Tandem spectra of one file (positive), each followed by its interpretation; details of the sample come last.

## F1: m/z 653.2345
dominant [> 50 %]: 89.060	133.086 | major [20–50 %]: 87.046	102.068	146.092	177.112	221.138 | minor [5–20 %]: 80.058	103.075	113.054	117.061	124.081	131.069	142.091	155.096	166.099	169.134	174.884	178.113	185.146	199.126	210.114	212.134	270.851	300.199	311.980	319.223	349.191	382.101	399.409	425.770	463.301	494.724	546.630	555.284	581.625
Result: Small ions: 169.134 C9H17N2O+, 146.092 C5H12N3O2+, 89.060 C4H9O2+. Often a marker: 89.060 (polyethylene glycol unit); isomers are possible. Elutes at 265 s.

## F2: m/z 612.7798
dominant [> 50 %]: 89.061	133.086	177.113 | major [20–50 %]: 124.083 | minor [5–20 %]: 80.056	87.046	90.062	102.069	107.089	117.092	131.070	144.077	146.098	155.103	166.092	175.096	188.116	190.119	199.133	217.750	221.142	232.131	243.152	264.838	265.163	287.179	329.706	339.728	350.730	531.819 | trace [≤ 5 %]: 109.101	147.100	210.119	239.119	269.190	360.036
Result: Small ions: 131.070 C6H11O3+. Elutes at 257 s.

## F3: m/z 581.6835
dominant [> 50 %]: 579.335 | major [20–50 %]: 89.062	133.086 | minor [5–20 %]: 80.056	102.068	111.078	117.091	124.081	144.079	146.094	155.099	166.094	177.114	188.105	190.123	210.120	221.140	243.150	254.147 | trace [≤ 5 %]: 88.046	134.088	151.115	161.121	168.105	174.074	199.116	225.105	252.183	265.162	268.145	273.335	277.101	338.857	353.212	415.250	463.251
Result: Small ions: 117.091 C6H13O2+. Elutes at 260 s.

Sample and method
Sample origin: Homo sapiens
Mass spectrometer: maXis
Study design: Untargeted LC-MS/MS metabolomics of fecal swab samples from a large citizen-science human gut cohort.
Material: feces
Extract: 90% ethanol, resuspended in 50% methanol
Title: AmericanGut3K dataset
MassIVE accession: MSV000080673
